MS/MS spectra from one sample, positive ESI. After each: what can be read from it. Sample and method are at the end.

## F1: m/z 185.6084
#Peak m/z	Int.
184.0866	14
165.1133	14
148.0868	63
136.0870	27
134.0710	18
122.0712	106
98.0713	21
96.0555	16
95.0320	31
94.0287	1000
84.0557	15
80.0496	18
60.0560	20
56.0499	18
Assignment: No confident formula. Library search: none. Retention 1.1 min.

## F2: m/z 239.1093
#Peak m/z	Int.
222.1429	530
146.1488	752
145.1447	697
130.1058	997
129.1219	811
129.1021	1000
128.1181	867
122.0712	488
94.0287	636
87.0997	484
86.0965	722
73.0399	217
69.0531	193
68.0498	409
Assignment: No confident formula. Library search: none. Retention 0.7 min.

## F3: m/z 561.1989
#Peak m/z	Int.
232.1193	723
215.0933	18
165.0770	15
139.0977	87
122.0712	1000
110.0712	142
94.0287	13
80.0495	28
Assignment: Fragments with one fitting formula: 139.0977 C6H11N4+, 122.0712 C6H8N3+, 110.0712 C5H8N3+. No confident formula. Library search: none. Retention 0.7 min.

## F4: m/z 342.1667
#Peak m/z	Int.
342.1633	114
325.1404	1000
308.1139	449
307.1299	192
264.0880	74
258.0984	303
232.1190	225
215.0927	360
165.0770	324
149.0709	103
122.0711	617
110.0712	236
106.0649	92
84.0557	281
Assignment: Losses from the precursor: NH3 to 325.1404, H2O + NH3 to 307.1299. Ranked ion formulas (unconfirmed): C16H28N3OS2+ 0.80. The first would be C16H27N3OS2 as [M+H]+. Under C16H28N3OS2+: assigned ions: 325.1404 C16H25N2OS2+, 307.1299 C16H23N2S2+, 264.0880 C14H18NS2+, 258.0984 C12H20NOS2+, 232.1190 C11H22NS2+, 215.0927 C11H19S2+, 165.0770 C7H17S2+, 149.0709 C8H9N2O+, 122.0711 C6H8N3+, 110.0712 C5H8N3+, 106.0649 C7H8N+, 84.0557 C3H6N3+. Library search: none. Retention 1.0 min.

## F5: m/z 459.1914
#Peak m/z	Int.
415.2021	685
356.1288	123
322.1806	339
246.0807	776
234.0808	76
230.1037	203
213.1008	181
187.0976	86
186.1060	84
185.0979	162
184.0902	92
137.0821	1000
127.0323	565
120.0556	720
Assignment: Losses from the precursor: CO2 to 415.2021. Fragments with one fitting formula: 137.0821 C6H9N4+, 120.0556 C6H6N3+. No confident formula. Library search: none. Retention 0.5 min.

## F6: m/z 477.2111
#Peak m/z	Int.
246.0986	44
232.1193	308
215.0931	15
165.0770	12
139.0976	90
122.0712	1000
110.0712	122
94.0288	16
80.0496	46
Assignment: Fragments with one fitting formula: 139.0976 C6H11N4+, 122.0712 C6H8N3+, 110.0712 C5H8N3+. No confident formula. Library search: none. Retention 0.9 min.

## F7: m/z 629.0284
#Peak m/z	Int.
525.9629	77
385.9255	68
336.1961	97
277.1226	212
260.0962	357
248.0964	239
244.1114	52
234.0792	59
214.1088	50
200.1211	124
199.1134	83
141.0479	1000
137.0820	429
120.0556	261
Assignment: Fragments with one fitting formula: 137.0820 C6H9N4+, 120.0556 C6H6N3+. No confident formula. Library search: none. Retention 1.0 min.

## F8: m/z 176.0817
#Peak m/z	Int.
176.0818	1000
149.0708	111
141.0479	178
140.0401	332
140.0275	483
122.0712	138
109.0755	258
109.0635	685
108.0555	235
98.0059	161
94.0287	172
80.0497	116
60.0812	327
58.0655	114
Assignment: Likely formula C9H9N3O ([M+H]+, ion C9H10N3O+). Retention 0.9 min.

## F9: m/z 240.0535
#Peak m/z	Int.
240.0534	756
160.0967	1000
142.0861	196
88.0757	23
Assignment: Likely formula C7H13NO6S ([M+H]+, ion C7H14NO6S+). (p = 0.86). Retention 0.4 min.
Peak assignments: m/z 240.0534 C7H14NO6S+ precursor | m/z 160.0967 C7H14NO3+ | m/z 142.0861 C7H12NO2+

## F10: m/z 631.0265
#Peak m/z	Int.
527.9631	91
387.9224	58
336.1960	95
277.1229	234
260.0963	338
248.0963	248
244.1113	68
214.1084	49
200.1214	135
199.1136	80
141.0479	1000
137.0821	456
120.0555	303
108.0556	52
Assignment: Fragments with one fitting formula: 137.0821 C6H9N4+, 120.0555 C6H6N3+, 108.0556 C5H6N3+. No confident formula. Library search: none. Retention 1.0 min.

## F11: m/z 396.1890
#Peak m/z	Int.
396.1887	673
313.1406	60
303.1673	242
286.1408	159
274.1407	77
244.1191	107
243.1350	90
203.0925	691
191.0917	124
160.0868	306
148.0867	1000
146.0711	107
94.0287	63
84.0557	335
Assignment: Fragments with one fitting formula: 160.0868 C9H10N3+, 148.0867 C8H10N3+, 146.0711 C8H8N3+, 94.0287 C5H4NO+, 84.0557 C3H6N3+. No confident formula. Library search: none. Retention 1.0 min.

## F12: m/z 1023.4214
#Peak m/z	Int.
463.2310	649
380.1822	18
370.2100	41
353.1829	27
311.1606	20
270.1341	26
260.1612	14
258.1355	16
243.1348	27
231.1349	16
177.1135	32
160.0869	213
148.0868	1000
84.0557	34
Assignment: Fragments with one fitting formula: 160.0869 C9H10N3+, 148.0868 C8H10N3+. No confident formula. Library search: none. Retention 1.1 min.

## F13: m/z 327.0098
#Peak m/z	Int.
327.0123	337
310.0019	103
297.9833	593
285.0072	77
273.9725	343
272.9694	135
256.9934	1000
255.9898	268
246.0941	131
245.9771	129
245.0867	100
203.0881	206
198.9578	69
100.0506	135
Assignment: Fragments with one fitting formula: 100.0506 C3H6N3O+. Ranked ion formulas (unconfirmed): C8H9N4NaO7P+ 0.16. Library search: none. Retention 0.7 min.

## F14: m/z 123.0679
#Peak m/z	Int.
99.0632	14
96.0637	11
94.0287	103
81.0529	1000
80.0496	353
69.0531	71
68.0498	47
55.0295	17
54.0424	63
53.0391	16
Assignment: Fragments with one fitting formula: 94.0287 C5H4NO+, 80.0496 C5H6N+. No confident formula. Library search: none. Retention 0.7 min.

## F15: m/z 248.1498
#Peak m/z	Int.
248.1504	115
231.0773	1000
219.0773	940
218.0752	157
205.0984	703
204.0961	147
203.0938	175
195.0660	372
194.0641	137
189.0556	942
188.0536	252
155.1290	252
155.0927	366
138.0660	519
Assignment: Fragments with one fitting formula: 155.1290 C7H15N4+, 155.0927 C6H11N4O+, 138.0660 C6H8N3O+. No confident formula. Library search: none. Retention 0.7 min.

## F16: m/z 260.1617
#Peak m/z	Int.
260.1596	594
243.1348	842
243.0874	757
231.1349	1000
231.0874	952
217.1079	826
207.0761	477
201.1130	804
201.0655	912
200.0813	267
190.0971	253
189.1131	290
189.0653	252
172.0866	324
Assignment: Best ion formula, uncertain: C12H18N7+. This ion alone may not settle the call. (p = 0.84). Retention 0.9 min.
Peak assignments: m/z 260.1596 C12H18N7+ precursor | m/z 243.1348 C12H15N6+ | m/z 231.1349 C11H15N6+ | m/z 217.1079 C9H11N7+• | m/z 201.1130 C11H13N4+ | m/z 200.0813 C9H8N6+• | m/z 189.1131 C10H13N4+ | m/z 172.0866 C10H10N3+

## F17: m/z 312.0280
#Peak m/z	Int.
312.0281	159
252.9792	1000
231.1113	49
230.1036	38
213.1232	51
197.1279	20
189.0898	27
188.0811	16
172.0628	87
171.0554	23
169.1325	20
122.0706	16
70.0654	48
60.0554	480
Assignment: Ranked ion formulas (unconfirmed): C11H10N3O6S+ 0.79. The first would be C11H9N3O6S as [M+H]+. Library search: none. Retention 0.6 min.

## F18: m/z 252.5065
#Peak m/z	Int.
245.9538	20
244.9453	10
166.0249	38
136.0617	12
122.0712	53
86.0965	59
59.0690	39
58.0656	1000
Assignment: No confident formula. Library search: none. Retention 0.7 min.

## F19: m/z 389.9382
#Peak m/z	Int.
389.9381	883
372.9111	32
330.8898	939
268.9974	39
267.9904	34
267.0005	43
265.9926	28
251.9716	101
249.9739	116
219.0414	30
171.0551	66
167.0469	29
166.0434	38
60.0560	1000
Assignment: Ranked ion formulas (unconfirmed): C11H9BrN3O6S+ 0.10. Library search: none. Retention 0.8 min.

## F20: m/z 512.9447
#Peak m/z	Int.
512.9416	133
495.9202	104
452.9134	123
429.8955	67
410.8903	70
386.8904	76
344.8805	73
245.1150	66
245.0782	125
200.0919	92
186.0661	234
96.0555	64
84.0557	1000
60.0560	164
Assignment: Fragments with one fitting formula: 96.0555 C4H6N3+, 84.0557 C3H6N3+. No confident formula. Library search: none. Retention 1.0 min.

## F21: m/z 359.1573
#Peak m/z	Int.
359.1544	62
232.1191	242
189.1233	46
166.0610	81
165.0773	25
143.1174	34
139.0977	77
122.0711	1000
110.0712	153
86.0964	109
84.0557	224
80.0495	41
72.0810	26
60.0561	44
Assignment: Fragments with one fitting formula: 139.0977 C6H11N4+, 122.0711 C6H8N3+, 110.0712 C5H8N3+, 86.0964 C5H12N+, 84.0557 C3H6N3+. Possible markers: 110.0712 (histidine immonium). Ranked ion formulas (unconfirmed): C15H19N8O3+ 0.31. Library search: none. Retention 0.8 min.

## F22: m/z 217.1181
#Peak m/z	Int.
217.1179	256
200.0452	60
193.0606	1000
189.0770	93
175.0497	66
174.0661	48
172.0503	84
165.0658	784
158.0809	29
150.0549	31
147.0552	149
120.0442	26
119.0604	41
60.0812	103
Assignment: The ion is C9H17N2O4+. This ion alone may not settle the call. (p = 0.91). Retention 0.3 min.
Peak assignments: m/z 217.1179 C9H17N2O4+ precursor | m/z 165.0658 C8H9N2O2+ | m/z 147.0552 C8H7N2O+ | m/z 119.0604 C7H7N2+ | m/z 60.0812 C3H10N+

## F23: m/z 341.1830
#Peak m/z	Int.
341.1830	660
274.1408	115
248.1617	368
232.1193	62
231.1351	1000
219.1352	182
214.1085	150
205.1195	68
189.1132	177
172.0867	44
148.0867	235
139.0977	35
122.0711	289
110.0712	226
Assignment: Best ion formula, uncertain: C16H21N8O+. (p = 0.58). Retention 0.9 min.
Peak assignments: m/z 341.1830 C16H21N8O+ precursor | m/z 274.1408 C12H16N7O+ | m/z 248.1617 C11H18N7+ | m/z 232.1193 C11H14N5O+ | m/z 231.1351 C11H15N6+ | m/z 219.1352 C10H15N6+ | m/z 214.1085 C11H12N5+ | m/z 205.1195 C9H13N6+ | m/z 189.1132 C10H13N4+ | m/z 172.0867 C10H10N3+ | m/z 148.0867 C8H10N3+ | m/z 122.0711 C6H8N3+ | m/z 110.0712 C5H8N3+

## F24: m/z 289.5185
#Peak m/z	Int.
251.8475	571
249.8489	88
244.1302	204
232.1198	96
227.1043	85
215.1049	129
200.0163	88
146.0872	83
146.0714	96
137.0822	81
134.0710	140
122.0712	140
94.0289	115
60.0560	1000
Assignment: No confident formula. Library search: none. Retention 0.9 min.

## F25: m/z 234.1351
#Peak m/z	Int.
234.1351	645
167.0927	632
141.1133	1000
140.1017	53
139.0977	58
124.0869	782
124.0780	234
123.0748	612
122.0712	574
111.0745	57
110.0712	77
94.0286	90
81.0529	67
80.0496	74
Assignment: Best ion formula, uncertain: C11H16N5O+. (p = 0.60). Retention 0.6 min.
Peak assignments: m/z 234.1351 C11H16N5O+ precursor | m/z 167.0927 C7H11N4O+ | m/z 141.1133 C6H13N4+ | m/z 139.0977 C6H11N4+ | m/z 124.0869 C6H10N3+ | m/z 122.0712 C6H8N3+ | m/z 110.0712 C5H8N3+ | m/z 94.0286 C5H4NO+ | m/z 80.0496 C5H6N+
Possible structures for C11H15N5O [M+H]+ (probability): Nc1ncc(CCCNC(=O)c2ccc[nH]2)[nH]1: 35% | other: 65%

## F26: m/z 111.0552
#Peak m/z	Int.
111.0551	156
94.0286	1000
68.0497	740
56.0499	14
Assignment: Likely formula C5H6N2O ([M+H]+, ion C5H7N2O+). (p = 0.89). Retention 0.9 min.
Peak assignments: m/z 111.0551 C5H7N2O+ precursor | m/z 94.0286 C5H4NO+ | m/z 68.0497 C4H6N+
Possible structures for C5H6N2O [M+H]+ (probability): 1H-Pyrrole-2-carboxamide, NC(=O)c1ccc[nH]1: 28% | 3-methylidene-1,4-dihydropyrazin-2-one, C=C1NC=CNC1=O: 13% | 1,6-dihydro-1,4-diazepin-7-one, O=C1CC=NC=CN1: 6% | other: 53%

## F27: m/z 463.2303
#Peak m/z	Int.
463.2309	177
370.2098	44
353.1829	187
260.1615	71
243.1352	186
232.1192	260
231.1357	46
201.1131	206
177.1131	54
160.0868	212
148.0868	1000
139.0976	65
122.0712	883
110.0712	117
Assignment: [M+H]+ of C22H26N10O2; best candidate, uncertain: N=c1[nH]cc(C2C(CNC(=O)c3ccc[nH]3)C(CNC(=O)c3ccc[nH]3)C2c2c[nH]c(=N)[nH]2)[nH]1. Likely class: Carboxylic acids and derivatives. (p = 0.62). Retention 0.7 min.
Peak assignments: m/z 463.2309 C22H27N10O2+ precursor | m/z 370.2098 C17H24N9O+ | m/z 353.1829 C17H21N8O+ | m/z 260.1615 C12H18N7+ | m/z 243.1352 C12H15N6+ | m/z 232.1192 C11H14N5O+ | m/z 231.1357 C11H15N6+ | m/z 201.1131 C11H13N4+ | m/z 160.0868 C9H10N3+ | m/z 148.0868 C8H10N3+ | m/z 139.0976 C6H11N4+ | m/z 122.0712 C6H8N3+ | m/z 110.0712 C5H8N3+
Possible structures for C22H26N10O2 [M+H]+ (probability): N=c1[nH]cc(C2C(CNC(=O)c3ccc[nH]3)C(CNC(=O)c3ccc[nH]3)C2c2c[nH]c(=N)[nH]2)[nH]1: 62% | other: 38%

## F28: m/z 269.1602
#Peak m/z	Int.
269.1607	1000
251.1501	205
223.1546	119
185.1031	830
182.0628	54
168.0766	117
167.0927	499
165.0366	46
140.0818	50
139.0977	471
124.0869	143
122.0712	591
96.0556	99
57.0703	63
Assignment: Likely formula C12H20N4O3 ([M+H]+, ion C12H21N4O3+). (p = 0.77). Retention 0.7 min.
Peak assignments: m/z 269.1607 C12H21N4O3+ precursor | m/z 251.1501 C12H19N4O2+ | m/z 223.1546 C11H19N4O+ | m/z 185.1031 C7H13N4O2+ | m/z 168.0766 C7H10N3O2+ | m/z 167.0927 C7H11N4O+ | m/z 140.0818 C6H10N3O+ | m/z 139.0977 C6H11N4+ | m/z 124.0869 C6H10N3+ | m/z 122.0712 C6H8N3+ | m/z 96.0556 C4H6N3+ | m/z 57.0703 C4H9+

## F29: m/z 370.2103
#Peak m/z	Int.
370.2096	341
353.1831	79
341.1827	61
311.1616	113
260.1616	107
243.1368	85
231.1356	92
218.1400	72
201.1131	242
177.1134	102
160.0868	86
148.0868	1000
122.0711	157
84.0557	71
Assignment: Likely formula C17H23N9O ([M+H]+, ion C17H24N9O+). Likely class: Carboxylic acids and derivatives. (p = 0.81). Retention 0.7 min.
Peak assignments: m/z 370.2096 C17H24N9O+ precursor | m/z 353.1831 C17H21N8O+ | m/z 341.1827 C16H21N8O+ | m/z 311.1616 C16H19N6O+ | m/z 260.1616 C12H18N7+ | m/z 231.1356 C11H15N6+ | m/z 218.1400 C11H16N5+ | m/z 201.1131 C11H13N4+ | m/z 160.0868 C9H10N3+ | m/z 148.0868 C8H10N3+ | m/z 122.0711 C6H8N3+ | m/z 84.0557 C3H6N3+

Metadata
Source given for the study: environmental samples
MS platform: Q Exactive
Study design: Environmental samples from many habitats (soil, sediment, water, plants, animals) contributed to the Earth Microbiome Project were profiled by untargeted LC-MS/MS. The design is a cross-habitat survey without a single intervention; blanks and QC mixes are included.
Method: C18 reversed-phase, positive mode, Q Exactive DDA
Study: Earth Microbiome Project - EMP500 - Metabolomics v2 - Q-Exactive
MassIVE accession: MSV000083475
